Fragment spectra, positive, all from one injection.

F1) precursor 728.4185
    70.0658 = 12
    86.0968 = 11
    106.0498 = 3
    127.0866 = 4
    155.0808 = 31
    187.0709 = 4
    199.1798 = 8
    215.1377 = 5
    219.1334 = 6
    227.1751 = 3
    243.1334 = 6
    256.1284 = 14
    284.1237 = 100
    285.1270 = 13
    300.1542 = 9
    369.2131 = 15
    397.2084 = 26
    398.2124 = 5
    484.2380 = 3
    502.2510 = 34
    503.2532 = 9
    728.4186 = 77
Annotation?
Low-mass fragments fit 86.0968 C5H12N+, 70.0658 C4H8N+. No formula scored well. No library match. Retention time: 317 s.

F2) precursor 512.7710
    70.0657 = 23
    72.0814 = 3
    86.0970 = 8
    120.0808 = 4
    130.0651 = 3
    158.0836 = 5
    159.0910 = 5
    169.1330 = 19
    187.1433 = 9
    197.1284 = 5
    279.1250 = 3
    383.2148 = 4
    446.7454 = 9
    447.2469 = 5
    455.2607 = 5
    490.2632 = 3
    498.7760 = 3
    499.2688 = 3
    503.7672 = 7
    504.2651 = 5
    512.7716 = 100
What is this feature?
Low-mass fragments fit 159.0910 C10H11N2+, 86.0970 C5H12N+, 72.0814 C4H10N+, 70.0657 C4H8N+. No formula scored well. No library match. Retention time: 361 s.

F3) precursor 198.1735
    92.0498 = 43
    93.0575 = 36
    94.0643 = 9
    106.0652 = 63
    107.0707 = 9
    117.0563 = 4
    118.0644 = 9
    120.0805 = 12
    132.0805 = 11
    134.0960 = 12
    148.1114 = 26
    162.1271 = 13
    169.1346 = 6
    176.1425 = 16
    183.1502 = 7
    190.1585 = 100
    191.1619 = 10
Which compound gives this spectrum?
No formula scored well. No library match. Retention time: 384 s.

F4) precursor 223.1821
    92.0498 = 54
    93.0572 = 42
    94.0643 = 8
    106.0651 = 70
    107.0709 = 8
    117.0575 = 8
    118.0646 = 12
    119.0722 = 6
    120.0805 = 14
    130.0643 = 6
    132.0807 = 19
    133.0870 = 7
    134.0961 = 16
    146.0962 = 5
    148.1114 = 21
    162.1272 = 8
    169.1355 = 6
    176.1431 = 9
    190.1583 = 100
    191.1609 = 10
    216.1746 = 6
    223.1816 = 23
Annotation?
Low-mass fragments fit 106.0651 C7H8N+, 92.0498 C6H6N+. No formula scored well. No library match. Retention time: 384 s.

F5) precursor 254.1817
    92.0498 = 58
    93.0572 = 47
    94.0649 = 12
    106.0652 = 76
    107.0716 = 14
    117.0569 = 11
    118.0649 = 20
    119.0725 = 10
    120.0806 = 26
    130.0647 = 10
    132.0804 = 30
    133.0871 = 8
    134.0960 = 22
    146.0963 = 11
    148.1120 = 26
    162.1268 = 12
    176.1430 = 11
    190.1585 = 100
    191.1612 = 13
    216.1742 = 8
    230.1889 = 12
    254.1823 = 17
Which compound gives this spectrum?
No formula scored well. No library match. Retention time: 384 s.

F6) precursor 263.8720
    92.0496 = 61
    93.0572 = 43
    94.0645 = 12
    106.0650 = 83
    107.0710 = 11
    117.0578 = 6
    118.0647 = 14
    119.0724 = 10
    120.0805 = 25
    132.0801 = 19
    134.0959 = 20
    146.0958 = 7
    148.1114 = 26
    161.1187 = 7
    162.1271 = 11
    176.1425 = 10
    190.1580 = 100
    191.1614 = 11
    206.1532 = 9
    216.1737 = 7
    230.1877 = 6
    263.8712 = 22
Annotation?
No formula scored well. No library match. Retention time: 391 s.

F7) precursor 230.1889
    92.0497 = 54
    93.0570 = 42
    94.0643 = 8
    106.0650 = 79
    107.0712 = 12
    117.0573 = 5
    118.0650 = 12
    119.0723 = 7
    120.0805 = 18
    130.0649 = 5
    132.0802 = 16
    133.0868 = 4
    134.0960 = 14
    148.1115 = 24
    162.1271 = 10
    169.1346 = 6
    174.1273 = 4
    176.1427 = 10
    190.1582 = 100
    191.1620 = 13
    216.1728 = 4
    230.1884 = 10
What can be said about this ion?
C16H24N+; most likely C16H23N as [M+H]+. No structure assigned. Retention time: 392 s.

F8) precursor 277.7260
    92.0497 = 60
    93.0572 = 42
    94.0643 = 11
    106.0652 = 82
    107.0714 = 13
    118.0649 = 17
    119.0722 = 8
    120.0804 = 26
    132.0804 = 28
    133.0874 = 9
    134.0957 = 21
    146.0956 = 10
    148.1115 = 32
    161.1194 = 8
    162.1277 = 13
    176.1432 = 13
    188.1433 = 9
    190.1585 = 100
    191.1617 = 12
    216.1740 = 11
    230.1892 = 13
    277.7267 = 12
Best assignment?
No formula scored well. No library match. Retention time: 394 s.

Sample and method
Sample origin: Lamellodysidea (sponge)
Study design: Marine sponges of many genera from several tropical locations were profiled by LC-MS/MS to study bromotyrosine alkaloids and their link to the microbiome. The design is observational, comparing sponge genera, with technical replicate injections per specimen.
This injection: extract: dichloromethane-methanol (1:1); material: frozen sponge tissue; method: C18 reversed phase, positive ESI, Bruker ImpactII Qq-TOF; setting: Solomon Islands
Project: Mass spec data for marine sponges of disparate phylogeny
